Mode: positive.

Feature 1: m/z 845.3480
Intense, >20%: m/z 845.347 [precursor]
Moderate, 5-20%: m/z 571.230
Faint, <5%: m/z 111.091 572.229 551.255 97.081 553.239 715.371 572.287 369.264 [C21H37O5+] 249.111 [C14H17O4+] 187.102 553.308 571.406 747.366 89.062 421.246 [C29H34NaO+] 243.157 227.097 459.175 319.155 561.251 399.045 369.124 735.459 573.249 [C34H37O8+] 175.066
Interpretation: Likely formula C48H54O12 ([M+Na]+, ion C48H54NaO12+). This scan alone may not settle the call. Observed at 32.8 min.
Ranked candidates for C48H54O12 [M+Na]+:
  COC(=O)C(C)=C1C(=O)C(O)C2(C)C3=C(CCC(C(=O)OC)(C4=CC5=C(CC(C)(C(=O)OC)C6=CC7=C(C)C8CC8C7(C)C(O)C6=O)C6CC6C5(C)C(O)C4=O)C13)C1CC12 29%
  COC(=O)C(C)=C1C(=O)C(O)C2(C)C3=C(CCC(C(=O)OC)(C4=CC5=C(CC(C(=O)OC)C6=C(C)C7=C(C)C8CC8C7(C)C(O)C6=O)C6CC6C5(C)C(O)C4=O)C13)C1CC12 21%
  other 50%

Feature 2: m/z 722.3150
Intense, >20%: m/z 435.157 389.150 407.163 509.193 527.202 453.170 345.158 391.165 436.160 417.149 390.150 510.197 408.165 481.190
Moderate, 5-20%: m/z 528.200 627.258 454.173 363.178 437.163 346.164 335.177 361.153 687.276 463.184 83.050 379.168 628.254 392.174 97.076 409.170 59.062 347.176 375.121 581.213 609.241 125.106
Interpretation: Losses from the precursor: H2O + NH3 to 687.276. By mass alone: 125.106 C7H13N2+, 97.076 C5H9N2+, 83.050 C5H7O+. Observed at 33.1 min.

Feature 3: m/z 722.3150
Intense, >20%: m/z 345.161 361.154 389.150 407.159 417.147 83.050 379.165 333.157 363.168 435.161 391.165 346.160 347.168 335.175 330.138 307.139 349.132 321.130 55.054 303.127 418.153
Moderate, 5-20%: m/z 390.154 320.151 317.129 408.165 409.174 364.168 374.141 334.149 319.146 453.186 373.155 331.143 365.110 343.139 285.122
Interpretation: By mass alone: 83.050 C5H7O+, 55.054 C4H7+. Observed at 33.1 min.

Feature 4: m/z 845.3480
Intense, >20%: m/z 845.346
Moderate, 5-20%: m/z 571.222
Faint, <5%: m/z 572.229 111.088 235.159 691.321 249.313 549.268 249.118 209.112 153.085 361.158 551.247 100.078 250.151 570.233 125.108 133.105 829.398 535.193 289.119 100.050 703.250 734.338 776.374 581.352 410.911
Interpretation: Best ion formula, uncertain: C48H54NaO12+. This scan alone may not settle the call. Observed at 32.7 min.

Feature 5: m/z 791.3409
Intense, >20%: m/z 258.124 [C16H18O3+•] 773.329 [C47H49O10+] 774.327
Moderate, 5-20%: m/z 259.128 257.118 791.342 [precursor] 775.330 225.086 226.097 [C15H14O2+•] 111.092 741.304 [C46H45O9+] 243.102 [C15H15O3+] 713.311 [C45H45O8+] 227.101 742.304 695.307 97.077
Faint, <5%: m/z 260.130 759.323 755.324 309.113 [C19H17O4+] 247.128 723.272 261.110 59.061 731.318 215.105 197.094 772.409 773.646
Interpretation: Best ion formula, uncertain: C47H51O11+. This scan alone may not settle the call. Observed at 33.9 min.

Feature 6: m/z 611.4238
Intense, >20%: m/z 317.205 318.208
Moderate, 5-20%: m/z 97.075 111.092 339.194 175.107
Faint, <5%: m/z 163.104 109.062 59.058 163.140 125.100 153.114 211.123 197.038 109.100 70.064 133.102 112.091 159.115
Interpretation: By mass alone: 111.092 C6H11N2+, 97.075 C5H9N2+. Observed at 32.8 min.

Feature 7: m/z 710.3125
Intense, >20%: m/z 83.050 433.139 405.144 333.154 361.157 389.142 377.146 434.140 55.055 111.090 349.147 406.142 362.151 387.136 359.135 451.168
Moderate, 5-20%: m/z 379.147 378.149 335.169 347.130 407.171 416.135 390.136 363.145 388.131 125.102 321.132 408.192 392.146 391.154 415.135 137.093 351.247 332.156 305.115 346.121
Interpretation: By mass alone: 83.050 C5H7O+, 55.055 C4H7+. Observed at 32.9 min.

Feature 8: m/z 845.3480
Intense, >20%: m/z 571.226 572.228
Moderate, 5-20%: m/z 845.346 [precursor] 297.108 [C16H18NaO4+] 298.117 573.236 [C39H34NaO3+]
Faint, <5%: m/z 296.097
Interpretation: Tentatively COC(=O)C(C)=C1C(=O)C(O)C2(C)C3=C(CCC(C(=O)OC)(C4=CC5=C(CC(C(=O)OC)C6=C(C)C7=C(C)C8CC8C7(C)C(O)C6=O)C6CC6C5(C)C(O)C4=O)C13)C1CC12 or a related isomer (C48H54O12, [M+Na]+). Observed at 32.8 min.
Ranked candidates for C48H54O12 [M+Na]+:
  COC(=O)C(C)=C1C(=O)C(O)C2(C)C3=C(CCC(C(=O)OC)(C4=CC5=C(CC(C)(C(=O)OC)C6=CC7=C(C)C8CC8C7(C)C(O)C6=O)C6CC6C5(C)C(O)C4=O)C13)C1CC12 30%
  COC(=O)C(C)=C1C(=O)C(O)C2(C)C3=C(CCC(C(=O)OC)(C4=CC5=C(CC(C(=O)OC)C6=C(C)C7=C(C)C8CC8C7(C)C(O)C6=O)C6CC6C5(C)C(O)C4=O)C13)C1CC12 29%
  other 41%

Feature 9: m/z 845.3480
Intense, >20%: m/z 845.346 [precursor]
Moderate, 5-20%: m/z 571.224 [C32H36NaO8+]
Faint, <5%: m/z 572.235 551.253 207.132 225.088 573.223 553.273 413.172 319.993 137.049 382.137 133.097 775.269 [C43H44NaO12+] 287.127 [C17H19O4+] 317.205 [C18H30NaO3+] 839.921 497.202 412.106 390.137 574.229 552.289 220.174 229.141 572.816 235.180 511.226 280.307
Interpretation: Likely formula C48H54O12 ([M+Na]+, ion C48H54NaO12+). This scan alone may not settle the call. Observed at 32.8 min.
Ranked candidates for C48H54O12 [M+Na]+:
  COC(=O)C(C)=C1C(=O)C(O)C2(C)C3=C(CCC(C(=O)OC)(C4=CC5=C(CC(C)(C(=O)OC)C6=CC7=C(C)C8CC8C7(C)C(O)C6=O)C6CC6C5(C)C(O)C4=O)C13)C1CC12 29%
  COC(=O)C(C)=C1C(=O)C(O)C2(C)C3=C(CCC(C(=O)OC)(C4=CC5=C(CC(C(=O)OC)C6=C(C)C7=C(C)C8CC8C7(C)C(O)C6=O)C6CC6C5(C)C(O)C4=O)C13)C1CC12 21%
  other 50%

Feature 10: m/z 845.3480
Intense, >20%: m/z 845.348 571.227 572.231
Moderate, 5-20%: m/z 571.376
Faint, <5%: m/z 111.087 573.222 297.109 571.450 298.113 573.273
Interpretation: Likely formula C48H54O12 ([M+Na]+, ion C48H54NaO12+). Observed at 32.8 min.
Ranked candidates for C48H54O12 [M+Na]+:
  COC(=O)C(C)=C1C(=O)C(O)C2(C)C3=C(CCC(C(=O)OC)(C4=CC5=C(CC(C)(C(=O)OC)C6=CC7=C(C)C8CC8C7(C)C(O)C6=O)C6CC6C5(C)C(O)C4=O)C13)C1CC12 30%
  COC(=O)C(C)=C1C(=O)C(O)C2(C)C3=C(CCC(C(=O)OC)(C4=CC5=C(CC(C(=O)OC)C6=C(C)C7=C(C)C8CC8C7(C)C(O)C6=O)C6CC6C5(C)C(O)C4=O)C13)C1CC12 29%
  other 41%

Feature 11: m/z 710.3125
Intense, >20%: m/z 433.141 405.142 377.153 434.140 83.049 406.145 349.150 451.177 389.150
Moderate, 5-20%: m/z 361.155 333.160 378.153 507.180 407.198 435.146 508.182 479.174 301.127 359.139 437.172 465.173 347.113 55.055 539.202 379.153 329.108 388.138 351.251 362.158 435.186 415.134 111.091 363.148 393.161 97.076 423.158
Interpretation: By mass alone: 111.091 C6H11N2+, 97.076 C5H9N2+, 83.049 C5H7O+, 55.055 C4H7+. Observed at 32.9 min.

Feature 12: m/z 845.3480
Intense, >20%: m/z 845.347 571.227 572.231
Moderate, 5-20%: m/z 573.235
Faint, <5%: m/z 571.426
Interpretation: Tentatively COC(=O)C(C)=C1C(=O)C(O)C2(C)C3=C(CCC(C(=O)OC)(C4=CC5=C(CC(C(=O)OC)C6=C(C)C7=C(C)C8CC8C7(C)C(O)C6=O)C6CC6C5(C)C(O)C4=O)C13)C1CC12 or a related isomer (C48H54O12, [M+Na]+). Observed at 32.8 min.
Ranked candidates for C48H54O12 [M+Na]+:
  COC(=O)C(C)=C1C(=O)C(O)C2(C)C3=C(CCC(C(=O)OC)(C4=CC5=C(CC(C)(C(=O)OC)C6=CC7=C(C)C8CC8C7(C)C(O)C6=O)C6CC6C5(C)C(O)C4=O)C13)C1CC12 30%
  COC(=O)C(C)=C1C(=O)C(O)C2(C)C3=C(CCC(C(=O)OC)(C4=CC5=C(CC(C(=O)OC)C6=C(C)C7=C(C)C8CC8C7(C)C(O)C6=O)C6CC6C5(C)C(O)C4=O)C13)C1CC12 29%
  other 41%

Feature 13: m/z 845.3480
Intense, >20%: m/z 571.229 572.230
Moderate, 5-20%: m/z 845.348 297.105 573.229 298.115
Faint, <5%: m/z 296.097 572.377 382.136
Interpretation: Tentatively COC(=O)C(C)=C1C(=O)C(O)C2(C)C3=C(CCC(C(=O)OC)(C4=CC5=C(CC(C(=O)OC)C6=C(C)C7=C(C)C8CC8C7(C)C(O)C6=O)C6CC6C5(C)C(O)C4=O)C13)C1CC12 or a related isomer (C48H54O12, [M+Na]+). Observed at 32.8 min.
Ranked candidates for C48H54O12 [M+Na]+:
  COC(=O)C(C)=C1C(=O)C(O)C2(C)C3=C(CCC(C(=O)OC)(C4=CC5=C(CC(C)(C(=O)OC)C6=CC7=C(C)C8CC8C7(C)C(O)C6=O)C6CC6C5(C)C(O)C4=O)C13)C1CC12 30%
  COC(=O)C(C)=C1C(=O)C(O)C2(C)C3=C(CCC(C(=O)OC)(C4=CC5=C(CC(C(=O)OC)C6=C(C)C7=C(C)C8CC8C7(C)C(O)C6=O)C6CC6C5(C)C(O)C4=O)C13)C1CC12 29%
  other 41%

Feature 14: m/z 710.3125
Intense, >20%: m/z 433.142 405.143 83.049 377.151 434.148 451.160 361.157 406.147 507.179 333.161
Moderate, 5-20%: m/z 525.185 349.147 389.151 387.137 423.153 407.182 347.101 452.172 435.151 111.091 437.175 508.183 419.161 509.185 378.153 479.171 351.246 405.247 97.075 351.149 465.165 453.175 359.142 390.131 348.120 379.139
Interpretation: By mass alone: 111.091 C6H11N2+, 97.075 C5H9N2+. Observed at 33.0 min.

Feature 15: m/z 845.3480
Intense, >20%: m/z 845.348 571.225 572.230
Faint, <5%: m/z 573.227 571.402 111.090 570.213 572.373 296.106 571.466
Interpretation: Likely formula C48H54O12 ([M+Na]+, ion C48H54NaO12+). This scan alone may not settle the call. Observed at 32.7 min.
Ranked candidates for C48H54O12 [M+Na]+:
  COC(=O)C(C)=C1C(=O)C(O)C2(C)C3=C(CCC(C(=O)OC)(C4=CC5=C(CC(C)(C(=O)OC)C6=CC7=C(C)C8CC8C7(C)C(O)C6=O)C6CC6C5(C)C(O)C4=O)C13)C1CC12 29%
  COC(=O)C(C)=C1C(=O)C(O)C2(C)C3=C(CCC(C(=O)OC)(C4=CC5=C(CC(C(=O)OC)C6=C(C)C7=C(C)C8CC8C7(C)C(O)C6=O)C6CC6C5(C)C(O)C4=O)C13)C1CC12 21%
  other 50%

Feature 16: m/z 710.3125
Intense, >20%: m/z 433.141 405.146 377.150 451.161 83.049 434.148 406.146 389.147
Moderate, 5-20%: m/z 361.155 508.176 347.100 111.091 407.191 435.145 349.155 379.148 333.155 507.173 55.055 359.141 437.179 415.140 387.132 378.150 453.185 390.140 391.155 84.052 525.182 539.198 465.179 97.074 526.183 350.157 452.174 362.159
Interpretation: By mass alone: 111.091 C6H11N2+, 83.049 C5H7O+, 55.055 C4H7+. Observed at 33.0 min.

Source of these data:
Species: Sarcandra hainanensis
MS platform: 6520B Q-TOF LC/MS
Material: plant extract
Dataset: UPLC-MS/MS data of Sarcandra hainanensis extract
MassIVE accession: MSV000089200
